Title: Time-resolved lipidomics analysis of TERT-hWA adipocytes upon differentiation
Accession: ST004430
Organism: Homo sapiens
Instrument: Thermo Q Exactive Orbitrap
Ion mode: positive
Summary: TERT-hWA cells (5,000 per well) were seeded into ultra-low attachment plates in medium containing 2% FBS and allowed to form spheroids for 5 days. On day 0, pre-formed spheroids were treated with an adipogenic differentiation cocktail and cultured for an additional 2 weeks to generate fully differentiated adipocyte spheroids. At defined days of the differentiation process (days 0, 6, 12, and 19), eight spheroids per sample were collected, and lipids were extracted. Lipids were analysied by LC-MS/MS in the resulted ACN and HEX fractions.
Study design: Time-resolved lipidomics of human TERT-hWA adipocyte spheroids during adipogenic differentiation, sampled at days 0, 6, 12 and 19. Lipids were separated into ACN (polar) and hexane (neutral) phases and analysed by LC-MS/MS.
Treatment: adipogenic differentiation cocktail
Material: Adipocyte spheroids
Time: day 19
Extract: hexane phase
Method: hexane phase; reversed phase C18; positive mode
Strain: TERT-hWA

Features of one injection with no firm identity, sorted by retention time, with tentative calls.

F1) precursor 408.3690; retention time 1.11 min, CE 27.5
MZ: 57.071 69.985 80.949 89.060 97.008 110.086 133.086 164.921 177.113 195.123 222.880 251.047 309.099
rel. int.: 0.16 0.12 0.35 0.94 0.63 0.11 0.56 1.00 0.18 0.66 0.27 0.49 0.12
Best ion formula, uncertain: C22H50NO5+. Some main peaks are unassigned, so the spectrum may be mixed. The spectrum may be mixed.

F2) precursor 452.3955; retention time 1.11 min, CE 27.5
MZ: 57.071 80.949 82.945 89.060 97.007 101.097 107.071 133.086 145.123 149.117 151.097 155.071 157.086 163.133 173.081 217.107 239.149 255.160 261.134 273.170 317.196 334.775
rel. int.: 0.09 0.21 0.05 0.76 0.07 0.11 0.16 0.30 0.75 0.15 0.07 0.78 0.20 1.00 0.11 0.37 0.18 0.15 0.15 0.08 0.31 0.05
C24H54NO6+; most likely C24H50O6 as [M+NH4]+. No structure assigned. Estimated probability 0.77. The spectrum may be mixed.
Candidates for C24H50O6 [M+NH4]+, with the chance of each: CCCCCCCCCCCCCCOCCOCCOCCOCCOCCO 0.19; CCCCCCCCCCOCCOCCOCCOCCOCCOCCCC 0.09; none of these 0.72
Peak assignments: 239.149: C10H23O6+; 173.081: C8H13O4+; 163.133: C8H19O3+; 157.086: C8H13O3+; 155.071: C8H11O3+; 151.097: C6H15O4+; 149.117: C7H17O3+; 145.123: C8H17O2+; 107.071: C4H11O3+; 101.097: C6H13O+; 57.071: C4H9+

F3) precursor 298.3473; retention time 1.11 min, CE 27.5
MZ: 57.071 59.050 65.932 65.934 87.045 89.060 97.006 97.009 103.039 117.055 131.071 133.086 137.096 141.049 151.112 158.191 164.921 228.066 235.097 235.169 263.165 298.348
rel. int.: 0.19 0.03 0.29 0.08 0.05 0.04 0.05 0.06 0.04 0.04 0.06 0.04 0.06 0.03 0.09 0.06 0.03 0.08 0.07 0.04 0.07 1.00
Best ion formula, uncertain: C20H44N+. The spectrum may be mixed.

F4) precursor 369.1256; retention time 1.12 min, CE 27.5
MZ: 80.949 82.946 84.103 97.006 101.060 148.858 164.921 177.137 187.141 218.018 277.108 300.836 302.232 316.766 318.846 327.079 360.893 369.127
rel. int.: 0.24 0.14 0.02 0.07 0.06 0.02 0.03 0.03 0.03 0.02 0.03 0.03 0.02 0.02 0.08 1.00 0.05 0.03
Tentatively 2-Isopropylphenyl diphenyl phosphate, CC(C)c1ccccc1OP(=O)(Oc1ccccc1)Oc1ccccc1 (C21H21O4P, [M+H]+). This scan alone may not settle the call. Estimated probability 0.66. The spectrum may be mixed.
Candidates for C21H21O4P [M+H]+, with the chance of each: 2-Isopropylphenyl diphenyl phosphate, CC(C)c1ccccc1OP(=O)(Oc1ccccc1)Oc1ccccc1 0.66; none of these 0.34
Peak assignments: 369.127: C21H22O4P+ (precursor); 327.079: C18H16O4P+

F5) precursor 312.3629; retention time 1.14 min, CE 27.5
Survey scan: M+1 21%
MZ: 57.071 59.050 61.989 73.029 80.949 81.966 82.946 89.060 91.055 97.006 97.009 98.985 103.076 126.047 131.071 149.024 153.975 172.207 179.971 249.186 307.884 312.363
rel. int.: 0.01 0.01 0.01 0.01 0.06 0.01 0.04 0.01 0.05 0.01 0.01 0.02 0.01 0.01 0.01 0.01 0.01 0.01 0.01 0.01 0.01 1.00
Best ion formula, uncertain: C21H46N+. The call may need more than this one scan.

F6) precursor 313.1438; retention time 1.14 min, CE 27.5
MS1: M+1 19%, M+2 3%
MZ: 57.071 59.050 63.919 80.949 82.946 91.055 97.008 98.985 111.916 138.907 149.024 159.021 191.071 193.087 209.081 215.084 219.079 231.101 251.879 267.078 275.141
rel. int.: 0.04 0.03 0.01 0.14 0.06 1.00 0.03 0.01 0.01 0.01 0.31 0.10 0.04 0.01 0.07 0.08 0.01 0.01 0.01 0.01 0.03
Likely Benzyl butyl phthalate, CCCCOC(=O)c1ccccc1C(=O)OCc1ccccc1 or a close isomer (C19H20O4, [M+H]+). Likely class: Benzene and substituted derivatives. Estimated probability 0.82.
Candidates for C19H20O4 [M+H]+, with the chance of each: Benzyl butyl phthalate, CCCCOC(=O)c1ccccc1C(=O)OCc1ccccc1 0.82; none of these 0.18
Peak assignments: 209.081: C11H13O4+; 191.071: C11H11O3+; 149.024: C8H5O3+; 91.055: C7H7+; 57.071: C4H9+

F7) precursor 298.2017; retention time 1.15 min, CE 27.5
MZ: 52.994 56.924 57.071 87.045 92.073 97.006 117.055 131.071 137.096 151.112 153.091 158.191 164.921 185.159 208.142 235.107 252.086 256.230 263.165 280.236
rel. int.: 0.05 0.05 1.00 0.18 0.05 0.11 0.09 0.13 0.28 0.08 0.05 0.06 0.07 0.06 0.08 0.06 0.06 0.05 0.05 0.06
C16H28NO4+; most likely C16H24O4 as [M+NH4]+. No structure assigned. Estimated probability 0.85. The spectrum may be mixed.
Peak assignments: 263.165: C16H23O3+; 158.191: C10H24N+; 153.091: C9H13O2+; 151.112: C10H15O+; 137.096: C9H13O+; 131.071: C6H11O3+; 117.055: C5H9O3+; 87.045: C4H7O2+; 57.071: C4H9+

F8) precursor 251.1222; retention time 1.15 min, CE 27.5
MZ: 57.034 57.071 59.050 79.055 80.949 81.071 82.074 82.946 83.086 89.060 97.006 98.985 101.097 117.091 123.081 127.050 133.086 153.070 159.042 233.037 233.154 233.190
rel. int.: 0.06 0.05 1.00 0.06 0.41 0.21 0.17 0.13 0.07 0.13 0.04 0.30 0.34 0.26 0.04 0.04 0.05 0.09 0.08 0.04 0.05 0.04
Fragments with one fitting formula: 133.086 C6H13O3+, 117.091 C6H13O2+, 83.086 C6H11+, 81.071 C6H9+, 79.055 C6H7+. The spectrum may be mixed.

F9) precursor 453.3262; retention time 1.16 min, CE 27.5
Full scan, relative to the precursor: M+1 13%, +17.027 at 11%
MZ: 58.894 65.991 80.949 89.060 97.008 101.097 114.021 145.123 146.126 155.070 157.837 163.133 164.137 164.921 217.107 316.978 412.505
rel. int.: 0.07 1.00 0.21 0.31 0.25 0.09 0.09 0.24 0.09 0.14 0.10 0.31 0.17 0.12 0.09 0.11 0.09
Ion formula C22H46NO8+; adduct and structure open. The selected precursor is its M+1 isotope peak.

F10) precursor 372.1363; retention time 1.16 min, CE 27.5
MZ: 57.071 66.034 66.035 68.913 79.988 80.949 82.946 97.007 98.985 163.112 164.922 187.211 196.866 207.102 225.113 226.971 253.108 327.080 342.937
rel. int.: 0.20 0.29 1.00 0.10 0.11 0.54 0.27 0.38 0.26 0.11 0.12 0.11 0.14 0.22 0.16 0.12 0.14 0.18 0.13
Fragments with one fitting formula: 66.034 C4H4N+. The spectrum may be mixed.

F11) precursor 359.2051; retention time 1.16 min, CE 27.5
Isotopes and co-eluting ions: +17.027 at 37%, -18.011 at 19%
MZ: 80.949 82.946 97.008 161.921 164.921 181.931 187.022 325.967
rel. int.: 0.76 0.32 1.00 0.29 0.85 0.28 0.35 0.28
Best ion formula, uncertain: C21H28NO4+. The selected precursor is its M+1 isotope peak.

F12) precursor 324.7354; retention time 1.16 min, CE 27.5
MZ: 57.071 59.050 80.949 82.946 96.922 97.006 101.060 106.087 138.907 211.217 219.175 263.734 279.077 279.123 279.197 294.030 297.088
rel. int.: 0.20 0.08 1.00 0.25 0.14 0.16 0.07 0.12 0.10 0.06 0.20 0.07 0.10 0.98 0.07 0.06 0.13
Fragments with one fitting formula: 106.087 C4H12NO2+, 101.060 C5H9O2+. The spectrum may be mixed.

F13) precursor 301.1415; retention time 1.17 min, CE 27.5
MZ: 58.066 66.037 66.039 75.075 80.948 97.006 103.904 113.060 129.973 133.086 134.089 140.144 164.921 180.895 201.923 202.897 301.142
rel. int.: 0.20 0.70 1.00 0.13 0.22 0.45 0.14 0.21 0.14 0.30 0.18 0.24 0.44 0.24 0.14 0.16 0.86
Best ion formula, uncertain: C16H22NaO4+. This scan alone may not settle the call. Some main peaks are unassigned, so the spectrum may be mixed. The spectrum may be mixed.

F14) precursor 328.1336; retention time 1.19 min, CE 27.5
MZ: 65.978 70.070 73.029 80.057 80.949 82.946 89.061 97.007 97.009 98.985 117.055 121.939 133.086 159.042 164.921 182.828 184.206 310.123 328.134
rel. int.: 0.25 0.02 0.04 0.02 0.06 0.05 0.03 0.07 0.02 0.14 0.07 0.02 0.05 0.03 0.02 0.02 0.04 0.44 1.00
Losses from the precursor: H2O to 310.123. Fragments with one fitting formula: 133.086 C6H13O3+, 117.055 C5H9O3+, 89.061 C4H9O2+, 73.029 C3H5O2+. The spectrum may be mixed.

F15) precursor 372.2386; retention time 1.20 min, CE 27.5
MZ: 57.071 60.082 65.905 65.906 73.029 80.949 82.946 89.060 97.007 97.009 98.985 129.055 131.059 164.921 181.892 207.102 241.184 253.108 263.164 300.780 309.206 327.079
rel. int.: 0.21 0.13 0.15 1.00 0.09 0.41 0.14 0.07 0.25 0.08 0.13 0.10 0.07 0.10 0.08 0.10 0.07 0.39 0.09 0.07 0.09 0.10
Fragments with one fitting formula: 129.055 C6H9O3+, 89.060 C4H9O2+, 73.029 C3H5O2+. The spectrum may be mixed.
